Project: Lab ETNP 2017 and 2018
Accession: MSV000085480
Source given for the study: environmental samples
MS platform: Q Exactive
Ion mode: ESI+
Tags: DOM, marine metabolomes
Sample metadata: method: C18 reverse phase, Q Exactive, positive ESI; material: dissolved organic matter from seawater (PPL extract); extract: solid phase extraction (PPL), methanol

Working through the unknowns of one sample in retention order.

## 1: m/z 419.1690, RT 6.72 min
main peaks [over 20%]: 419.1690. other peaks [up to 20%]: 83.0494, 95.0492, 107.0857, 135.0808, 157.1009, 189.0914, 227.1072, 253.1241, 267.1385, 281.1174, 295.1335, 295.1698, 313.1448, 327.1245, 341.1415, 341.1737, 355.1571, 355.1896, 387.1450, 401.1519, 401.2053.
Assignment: Composition C22H27O8+; not identified further. This scan alone may not settle the call. Confidence 0.92.
Annotated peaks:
  419.1690 C22H27O8+ (precursor)
  387.1450 C21H23O7+ loss of CH4O
  327.1245 C19H19O5+ loss of C3H8O3
  313.1448 C19H21O4+
  295.1698 C20H23O2+
  295.1335 C19H19O3+
  281.1174 C18H17O3+
  267.1385 C18H19O2+
  227.1072 C15H15O2+
  189.0914 C12H13O2+
  157.1009 C12H13+
  135.0808 C9H11O+
  107.0857 C8H11+
  95.0492 C6H7O+
  83.0494 C5H7O+

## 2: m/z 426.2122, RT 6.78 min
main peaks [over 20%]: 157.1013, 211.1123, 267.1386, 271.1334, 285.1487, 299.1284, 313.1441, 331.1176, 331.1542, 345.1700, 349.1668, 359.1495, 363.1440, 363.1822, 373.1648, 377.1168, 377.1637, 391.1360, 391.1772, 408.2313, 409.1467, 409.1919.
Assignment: Ion C21H32NO8+, likely [M+NH4]+ of C21H28O8; structure open. Confidence 0.95.
Annotated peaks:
  391.1772 C21H27O7+ loss of H2O + NH3
  373.1648 C21H25O6+ loss of 2 H2O + NH3
  363.1822 C20H27O6+ loss of CH5NO2
  363.1440 C19H23O7+ loss of C2H9NO
  359.1495 C20H23O6+ loss of CH9NO2
  345.1700 C20H25O5+ loss of CH7NO3
  331.1542 C19H23O5+ loss of C2H9NO3
  331.1176 C18H19O6+ loss of C3H13NO2
  313.1441 C19H21O4+
  299.1284 C18H19O4+
  285.1487 C18H21O3+
  267.1386 C18H19O2+
  211.1123 C15H15O+
  157.1013 C12H13+

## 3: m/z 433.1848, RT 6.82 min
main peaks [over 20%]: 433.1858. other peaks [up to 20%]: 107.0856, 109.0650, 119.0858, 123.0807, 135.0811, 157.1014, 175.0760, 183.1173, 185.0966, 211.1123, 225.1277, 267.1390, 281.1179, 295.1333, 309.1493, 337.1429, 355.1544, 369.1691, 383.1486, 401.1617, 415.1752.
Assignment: Ion C23H29O8+, likely [M+H]+ of C23H28O8; structure open. This scan alone may not settle the call. Confidence 0.77.
Annotated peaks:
  433.1858 C23H29O8+ (precursor)
  415.1752 C23H27O7+ loss of H2O
  401.1617 C22H25O7+ loss of CH4O
  383.1486 C22H23O6+ loss of CH6O2
  369.1691 C22H25O5+ loss of CH2O2 + H2O
  355.1544 C21H23O5+ loss of C2H6O3
  337.1429 C21H21O4+ loss of C2H8O4
  309.1493 C20H21O3+
  295.1333 C19H19O3+
  281.1179 C18H17O3+
  267.1390 C18H19O2+
  225.1277 C16H17O+
  211.1123 C15H15O+
  185.0966 C13H13O+
  183.1173 C14H15+
  175.0760 C11H11O2+
  157.1014 C12H13+
  135.0811 C9H11O+
  123.0807 C8H11O+
  119.0858 C9H11+
  109.0650 C7H9O+
  107.0856 C8H11+
Possible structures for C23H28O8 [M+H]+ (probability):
  Salvinorin A, COC(=O)C1CC(OC(C)=O)C(=O)C2C1(C)CCC1C(=O)OC(c3ccoc3)CC12C, p=0.40
  COC(=O)C1=CCC23CCC(C(C)(C=CC=C(C)C(=O)O)OC2=O)C3(C(=O)OC)CC1, p=0.08
  CC1(C)OC(=O)C=CC2(C)C1CC(=O)C1(C)C2CCC2(C)C(C(=O)O)OC(=O)C3OC321, p=0.03
  other, p=0.49

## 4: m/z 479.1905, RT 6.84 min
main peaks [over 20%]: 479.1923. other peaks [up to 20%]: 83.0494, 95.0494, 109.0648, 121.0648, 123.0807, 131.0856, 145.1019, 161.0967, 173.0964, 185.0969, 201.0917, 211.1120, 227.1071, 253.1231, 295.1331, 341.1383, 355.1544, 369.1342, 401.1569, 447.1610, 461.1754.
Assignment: Best ion formula, uncertain: C24H31O10+. This scan alone may not settle the call. Confidence 0.80.
Annotated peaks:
  479.1923 C24H31O10+ (precursor)
  369.1342 C21H21O6+
  355.1544 C21H23O5+
  341.1383 C20H21O5+
  295.1331 C19H19O3+
  253.1231 C17H17O2+
  227.1071 C15H15O2+
  211.1120 C15H15O+
  201.0917 C13H13O2+
  185.0969 C13H13O+
  173.0964 C12H13O+
  161.0967 C11H13O+
  145.1019 C11H13+
  131.0856 C10H11+
  123.0807 C8H11O+
  121.0648 C8H9O+
  109.0648 C7H9O+
  95.0494 C6H7O+
  83.0494 C5H7O+

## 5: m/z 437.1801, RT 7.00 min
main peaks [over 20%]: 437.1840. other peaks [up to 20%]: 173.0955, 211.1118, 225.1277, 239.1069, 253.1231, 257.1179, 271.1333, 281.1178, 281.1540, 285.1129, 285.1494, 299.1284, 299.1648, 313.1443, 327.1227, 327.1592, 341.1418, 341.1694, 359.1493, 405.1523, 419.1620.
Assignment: Ion C22H29O9+, likely [M+H]+ of C22H28O9; structure open. Confidence 0.80.
Annotated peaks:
  437.1840 C22H29O9+ (precursor)
  359.1493 C20H23O6+ loss of C2H6O3
  327.1592 C20H23O4+
  327.1227 C19H19O5+
  313.1443 C19H21O4+
  299.1648 C19H23O3+
  299.1284 C18H19O4+
  285.1494 C18H21O3+
  285.1129 C17H17O4+
  281.1540 C19H21O2+
  271.1333 C17H19O3+
  257.1179 C16H17O3+
  253.1231 C17H17O2+
  239.1069 C16H15O2+
  225.1277 C16H17O+
  211.1118 C15H15O+
  173.0955 C12H13O+

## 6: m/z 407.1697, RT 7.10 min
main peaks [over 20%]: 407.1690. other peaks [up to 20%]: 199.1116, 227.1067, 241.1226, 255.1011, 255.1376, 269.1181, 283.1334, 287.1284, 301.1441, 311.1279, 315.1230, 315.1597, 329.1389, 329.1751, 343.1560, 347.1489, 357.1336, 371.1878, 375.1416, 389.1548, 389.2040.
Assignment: Ion C21H27O8+, likely [M+H]+ of C21H26O8; structure open. Confidence 0.86.
Annotated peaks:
  407.1690 C21H27O8+ (precursor)
  357.1336 C20H21O6+ loss of CH6O2
  347.1489 C19H23O6+ loss of C2H4O2
  343.1560 C20H23O5+ loss of CH2O2 + H2O
  329.1751 C20H25O4+ loss of CH2O4
  329.1389 C19H21O5+ loss of C2H6O3
  315.1597 C19H23O4+ loss of C2H4O4
  315.1230 C18H19O5+ loss of C3H8O3
  311.1279 C19H19O4+ loss of C2H8O4
  301.1441 C18H21O4+
  287.1284 C17H19O4+
  283.1334 C18H19O3+
  269.1181 C17H17O3+
  255.1376 C17H19O2+
  255.1011 C16H15O3+
  241.1226 C16H17O2+
  227.1067 C15H15O2+
  199.1116 C14H15O+

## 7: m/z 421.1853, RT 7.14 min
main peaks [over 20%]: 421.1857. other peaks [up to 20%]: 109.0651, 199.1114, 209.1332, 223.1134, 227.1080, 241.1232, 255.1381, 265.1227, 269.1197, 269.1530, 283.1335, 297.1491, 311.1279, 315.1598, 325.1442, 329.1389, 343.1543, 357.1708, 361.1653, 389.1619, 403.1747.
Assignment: Ion C22H29O8+, likely [M+H]+ of C22H28O8; structure open. Confidence 0.87.
Annotated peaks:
  421.1857 C22H29O8+ (precursor)
  403.1747 C22H27O7+ loss of H2O
  361.1653 C20H25O6+ loss of C2H4O2
  357.1708 C21H25O5+ loss of CH2O2 + H2O
  343.1543 C20H23O5+ loss of C2H6O3
  329.1389 C19H21O5+ loss of C3H8O3
  325.1442 C20H21O4+ loss of C2H8O4
  315.1598 C19H23O4+
  311.1279 C19H19O4+
  297.1491 C19H21O3+
  283.1335 C18H19O3+
  269.1530 C18H21O2+
  255.1381 C17H19O2+
  241.1232 C16H17O2+
  227.1080 C15H15O2+
  209.1332 C16H17+
  199.1114 C14H15O+
  109.0651 C7H9O+

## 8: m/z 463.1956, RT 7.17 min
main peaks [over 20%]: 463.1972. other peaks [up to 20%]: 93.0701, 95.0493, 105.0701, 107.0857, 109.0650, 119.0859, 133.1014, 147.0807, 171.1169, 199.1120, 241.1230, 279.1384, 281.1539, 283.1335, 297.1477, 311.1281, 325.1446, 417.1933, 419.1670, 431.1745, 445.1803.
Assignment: Best ion formula, uncertain: C24H31O9+. Confidence 0.54.
Annotated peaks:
  463.1972 C24H31O9+ (precursor)
  325.1446 C20H21O4+
  311.1281 C19H19O4+
  283.1335 C18H19O3+
  281.1539 C19H21O2+
  279.1384 C19H19O2+
  241.1230 C16H17O2+
  199.1120 C14H15O+
  171.1169 C13H15+
  147.0807 C10H11O+
  133.1014 C10H13+
  119.0859 C9H11+
  109.0650 C7H9O+
  107.0857 C8H11+
  105.0701 C8H9+
  95.0493 C6H7O+
  93.0701 C7H9+

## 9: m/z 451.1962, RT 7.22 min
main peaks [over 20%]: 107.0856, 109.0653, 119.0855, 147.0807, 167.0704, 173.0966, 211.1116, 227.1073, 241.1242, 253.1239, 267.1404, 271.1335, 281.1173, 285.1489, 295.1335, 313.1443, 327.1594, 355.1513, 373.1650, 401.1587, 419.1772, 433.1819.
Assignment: Ion C23H31O9+, likely [M+H]+ of C23H30O9; structure open. Confidence 0.86.
Annotated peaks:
  401.1587 C22H25O7+ loss of CH6O2
  373.1650 C21H25O6+ loss of C2H6O3
  327.1594 C20H23O4+
  313.1443 C19H21O4+
  285.1489 C18H21O3+
  271.1335 C17H19O3+
  227.1073 C15H15O2+
  211.1116 C15H15O+
  173.0966 C12H13O+
  167.0704 C9H11O3+
  147.0807 C10H11O+
  119.0855 C9H11+
  109.0653 C7H9O+
  107.0856 C8H11+

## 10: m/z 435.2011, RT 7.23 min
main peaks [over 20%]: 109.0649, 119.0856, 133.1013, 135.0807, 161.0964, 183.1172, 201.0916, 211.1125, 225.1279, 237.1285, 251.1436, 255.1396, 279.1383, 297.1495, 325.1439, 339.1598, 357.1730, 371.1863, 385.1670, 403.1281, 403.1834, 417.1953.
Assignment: Best ion formula, uncertain: C23H31O8+. Confidence 0.57.
Annotated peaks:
  371.1863 C22H27O5+ loss of CH2O2 + H2O
  339.1598 C21H23O4+ loss of C2H8O4
  325.1439 C20H21O4+
  297.1495 C19H21O3+
  251.1436 C18H19O+
  237.1285 C17H17O+
  225.1279 C16H17O+
  211.1125 C15H15O+
  201.0916 C13H13O2+
  183.1172 C14H15+
  161.0964 C11H13O+
  135.0807 C9H11O+
  133.1013 C10H13+
  119.0856 C9H11+
  109.0649 C7H9O+

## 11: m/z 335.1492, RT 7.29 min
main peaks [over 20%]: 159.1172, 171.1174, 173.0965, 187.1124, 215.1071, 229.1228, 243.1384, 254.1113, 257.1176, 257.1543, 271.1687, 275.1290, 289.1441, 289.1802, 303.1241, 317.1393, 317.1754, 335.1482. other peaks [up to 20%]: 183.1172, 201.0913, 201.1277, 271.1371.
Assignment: Composition C18H23O6+; not identified further. Confidence 1.00.
Annotated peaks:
  335.1482 C18H23O6+ (precursor)
  317.1393 C18H21O5+ loss of H2O
  303.1241 C17H19O5+ loss of CH4O
  289.1441 C17H21O4+ loss of CH2O2
  275.1290 C16H19O4+ loss of C2H4O2
  257.1543 C17H21O2+ loss of CH2O4
  257.1176 C16H17O3+ loss of C2H6O3
  243.1384 C16H19O2+ loss of C2H4O4
  229.1228 C15H17O2+
  215.1071 C14H15O2+
  201.1277 C14H17O+
  201.0913 C13H13O2+
  187.1124 C13H15O+
  183.1172 C14H15+
  173.0965 C12H13O+
  171.1174 C13H15+
  159.1172 C12H15+

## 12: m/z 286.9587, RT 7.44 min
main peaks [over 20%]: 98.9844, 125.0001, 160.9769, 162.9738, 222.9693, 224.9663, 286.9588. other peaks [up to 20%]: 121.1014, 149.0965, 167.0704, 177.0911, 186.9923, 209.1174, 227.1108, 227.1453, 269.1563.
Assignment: Likely Tris(2-chloroethyl) phosphate, O=P(OCCCl)(OCCCl)OCCCl (C6H12Cl3O4P, [M+H]+). What was isolated is the M+2 isotope of that ion. Confidence 0.71.

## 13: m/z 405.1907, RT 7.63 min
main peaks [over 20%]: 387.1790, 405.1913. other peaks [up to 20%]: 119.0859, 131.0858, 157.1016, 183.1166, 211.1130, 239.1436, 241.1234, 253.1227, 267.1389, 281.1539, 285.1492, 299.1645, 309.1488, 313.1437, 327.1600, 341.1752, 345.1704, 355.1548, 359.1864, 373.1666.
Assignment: Ion C22H29O7+, likely [M+H]+ of C22H28O7; structure open. Likely class: Prenol lipids. Confidence 0.83.
Annotated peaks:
  405.1913 C22H29O7+ (precursor)
  373.1666 C21H25O6+ loss of CH4O
  359.1864 C21H27O5+ loss of CH2O2
  355.1548 C21H23O5+ loss of CH6O2
  345.1704 C20H25O5+ loss of C2H4O2
  341.1752 C21H25O4+ loss of CH2O2 + H2O
  327.1600 C20H23O4+ loss of C2H6O3
  313.1437 C19H21O4+ loss of C3H8O3
  309.1488 C20H21O3+ loss of C2H8O4
  299.1645 C19H23O3+
  285.1492 C18H21O3+
  281.1539 C19H21O2+
  267.1389 C18H19O2+
  253.1227 C17H17O2+
  241.1234 C16H17O2+
  239.1436 C17H19O+
  211.1130 C15H15O+
  183.1166 C14H15+
  157.1016 C12H13+
  131.0858 C10H11+
  119.0859 C9H11+

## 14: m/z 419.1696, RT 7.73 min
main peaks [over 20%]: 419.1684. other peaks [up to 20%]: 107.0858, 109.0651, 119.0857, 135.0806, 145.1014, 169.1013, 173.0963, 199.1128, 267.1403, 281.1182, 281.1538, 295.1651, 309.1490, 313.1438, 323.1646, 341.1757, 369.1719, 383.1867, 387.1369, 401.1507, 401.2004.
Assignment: Best ion formula, uncertain: C22H27O8+. May be an in-source fragment. Confidence 0.74.
Annotated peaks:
  419.1684 C22H27O8+ (precursor)
  341.1757 C21H25O4+ loss of CH2O4
  323.1646 C21H23O3+ loss of CH4O5
  313.1438 C19H21O4+
  309.1490 C20H21O3+
  281.1538 C19H21O2+
  281.1182 C18H17O3+
  199.1128 C14H15O+
  173.0963 C12H13O+
  169.1013 C13H13+
  145.1014 C11H13+
  135.0806 C9H11O+
  119.0857 C9H11+
  109.0651 C7H9O+
  107.0858 C8H11+

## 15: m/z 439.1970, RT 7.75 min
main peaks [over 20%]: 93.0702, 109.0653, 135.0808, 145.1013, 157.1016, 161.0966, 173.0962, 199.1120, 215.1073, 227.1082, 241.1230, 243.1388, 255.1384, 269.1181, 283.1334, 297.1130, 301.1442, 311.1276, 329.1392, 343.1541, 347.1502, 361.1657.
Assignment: Best ion formula, uncertain: C22H31O9+. Confidence 0.90.
Annotated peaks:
  361.1657 C20H25O6+ loss of C2H6O3
  347.1502 C19H23O6+ loss of C3H8O3
  343.1541 C20H23O5+ loss of C2H8O4
  329.1392 C19H21O5+
  311.1276 C19H19O4+
  301.1442 C18H21O4+
  255.1384 C17H19O2+
  243.1388 C16H19O2+
  241.1230 C16H17O2+
  215.1073 C14H15O2+
  199.1120 C14H15O+
  173.0962 C12H13O+
  161.0966 C11H13O+
  157.1016 C12H13+
  145.1013 C11H13+
  135.0808 C9H11O+
  109.0653 C7H9O+
  93.0702 C7H9+

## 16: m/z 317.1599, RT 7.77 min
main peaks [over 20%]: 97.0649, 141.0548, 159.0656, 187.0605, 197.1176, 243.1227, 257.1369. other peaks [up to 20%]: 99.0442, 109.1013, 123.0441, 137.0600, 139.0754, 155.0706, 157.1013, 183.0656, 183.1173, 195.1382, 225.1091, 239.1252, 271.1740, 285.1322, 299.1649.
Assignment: Ion C15H25O7+, likely [M+H]+ of C15H24O7; structure open. Confidence 0.88.
Annotated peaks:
  243.1227 C12H19O5+ loss of C3H6O2
  197.1176 C11H17O3+
  195.1382 C12H19O2+
  187.0605 C8H11O5+
  183.1173 C14H15+
  183.0656 C9H11O4+
  159.0656 C7H11O4+
  157.1013 C12H13+
  155.0706 C8H11O3+
  141.0548 C7H9O3+
  139.0754 C8H11O2+
  137.0600 C8H9O2+
  123.0441 C7H7O2+
  109.1013 C8H13+
  99.0442 C5H7O2+
  97.0649 C6H9O+

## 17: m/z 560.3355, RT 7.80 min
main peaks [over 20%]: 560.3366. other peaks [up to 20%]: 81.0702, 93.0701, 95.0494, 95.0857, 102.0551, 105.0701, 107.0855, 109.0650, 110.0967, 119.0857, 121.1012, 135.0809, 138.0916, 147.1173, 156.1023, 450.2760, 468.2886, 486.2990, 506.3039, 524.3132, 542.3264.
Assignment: Precursor loses H2O to 542.3264, 2 H2O to 524.3132, 3 H2O to 506.3039. Tentative formulas, best first: C28H51NO8P+ (100% of fragment height); C33H47NNaO5+ (100% of fragment height). If right, neutral C28H50NO8P, [M+H]+. If C28H51NO8P+: fragment formulas: 542.3264 C28H49NO7P+, 524.3132 C28H47NO6P+, 506.3039 C28H45NO5P+, 486.2990 C25H45NO6P+, 468.2886 C25H43NO5P+, 450.2760 C25H41NO4P+, 156.1023 C8H14NO2+, 147.1173 C11H15+, 138.0916 C8H12NO+, 135.0809 C9H11O+, 121.1012 C9H13+, 119.0857 C9H11+, 110.0967 C7H12N+, 109.0650 C7H9O+, 107.0855 C8H11+, 105.0701 C8H9+, 102.0551 C4H8NO2+, 95.0857 C7H11+, 95.0494 C6H7O+, 93.0701 C7H9+, 81.0702 C6H9+. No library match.

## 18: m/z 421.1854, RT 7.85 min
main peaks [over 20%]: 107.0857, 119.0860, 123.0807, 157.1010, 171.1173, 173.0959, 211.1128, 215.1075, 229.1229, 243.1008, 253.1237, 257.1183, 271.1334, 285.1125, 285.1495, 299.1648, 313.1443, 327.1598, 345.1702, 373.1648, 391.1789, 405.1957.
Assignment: Best ion formula, uncertain: C22H29O8+. Another ion of the same compound would help confirm this. Confidence 0.70.
Annotated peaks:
  373.1648 C21H25O6+ loss of CH4O2
  345.1702 C20H25O5+ loss of C2H4O3
  327.1598 C20H23O4+ loss of C2H6O4
  313.1443 C19H21O4+
  299.1648 C19H23O3+
  285.1495 C18H21O3+
  285.1125 C17H17O4+
  271.1334 C17H19O3+
  257.1183 C16H17O3+
  253.1237 C17H17O2+
  229.1229 C15H17O2+
  215.1075 C14H15O2+
  211.1128 C15H15O+
  173.0959 C12H13O+
  171.1173 C13H15+
  157.1010 C12H13+
  123.0807 C8H11O+
  119.0860 C9H11+
  107.0857 C8H11+

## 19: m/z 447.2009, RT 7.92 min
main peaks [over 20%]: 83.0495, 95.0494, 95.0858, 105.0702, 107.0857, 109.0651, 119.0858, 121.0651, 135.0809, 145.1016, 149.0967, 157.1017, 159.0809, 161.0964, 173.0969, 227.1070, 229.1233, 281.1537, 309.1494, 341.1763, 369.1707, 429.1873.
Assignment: Composition C24H31O8+; not identified further. This scan alone may not settle the call. Confidence 0.97.
Annotated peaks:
  369.1707 C22H25O5+ loss of C2H6O3
  341.1763 C21H25O4+
  309.1494 C20H21O3+
  281.1537 C19H21O2+
  229.1233 C15H17O2+
  227.1070 C15H15O2+
  173.0969 C12H13O+
  161.0964 C11H13O+
  159.0809 C11H11O+
  157.1017 C12H13+
  149.0967 C10H13O+
  145.1016 C11H13+
  135.0809 C9H11O+
  121.0651 C8H9O+
  119.0858 C9H11+
  109.0651 C7H9O+
  107.0857 C8H11+
  105.0702 C8H9+
  95.0858 C7H11+
  95.0494 C6H7O+
  83.0495 C5H7O+

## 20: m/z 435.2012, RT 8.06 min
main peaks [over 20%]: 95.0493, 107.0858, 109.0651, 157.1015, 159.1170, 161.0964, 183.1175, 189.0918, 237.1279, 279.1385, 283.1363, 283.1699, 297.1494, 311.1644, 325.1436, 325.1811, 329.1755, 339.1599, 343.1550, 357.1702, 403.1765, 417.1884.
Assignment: Ion C23H31O8+, likely [M+H]+ of C23H30O8; structure open. Confidence 0.83.
Annotated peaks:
  403.1765 C22H27O7+ loss of CH4O
  357.1702 C21H25O5+ loss of C2H6O3
  343.1550 C20H23O5+ loss of C3H8O3
  339.1599 C21H23O4+ loss of C2H8O4
  329.1755 C20H25O4+
  325.1811 C21H25O3+
  325.1436 C20H21O4+
  311.1644 C20H23O3+
  297.1494 C19H21O3+
  283.1699 C19H23O2+
  237.1279 C17H17O+
  189.0918 C12H13O2+
  183.1175 C14H15+
  161.0964 C11H13O+
  159.1170 C12H15+
  157.1015 C12H13+
  109.0651 C7H9O+
  107.0858 C8H11+
  95.0493 C6H7O+

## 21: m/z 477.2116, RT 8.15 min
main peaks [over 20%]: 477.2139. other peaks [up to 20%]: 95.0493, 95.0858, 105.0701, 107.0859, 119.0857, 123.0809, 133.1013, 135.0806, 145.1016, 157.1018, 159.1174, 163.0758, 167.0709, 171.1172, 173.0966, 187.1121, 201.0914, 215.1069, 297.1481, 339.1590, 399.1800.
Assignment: Best ion formula, uncertain: C25H33O9+. Confidence 0.80.
Annotated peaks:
  477.2139 C25H33O9+ (precursor)
  399.1800 C23H27O6+ loss of C2H6O3
  339.1590 C21H23O4+
  297.1481 C19H21O3+
  215.1069 C14H15O2+
  201.0914 C13H13O2+
  187.1121 C13H15O+
  173.0966 C12H13O+
  171.1172 C13H15+
  167.0709 C9H11O3+
  163.0758 C10H11O2+
  159.1174 C12H15+
  157.1018 C12H13+
  145.1016 C11H13+
  135.0806 C9H11O+
  133.1013 C10H13+
  123.0809 C8H11O+
  119.0857 C9H11+
  107.0859 C8H11+
  105.0701 C8H9+
  95.0858 C7H11+
  95.0493 C6H7O+

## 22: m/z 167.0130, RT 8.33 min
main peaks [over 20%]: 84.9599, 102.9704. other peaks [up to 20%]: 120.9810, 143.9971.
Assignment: Likely inorganic or metal-containing ion. Confidence 0.80.
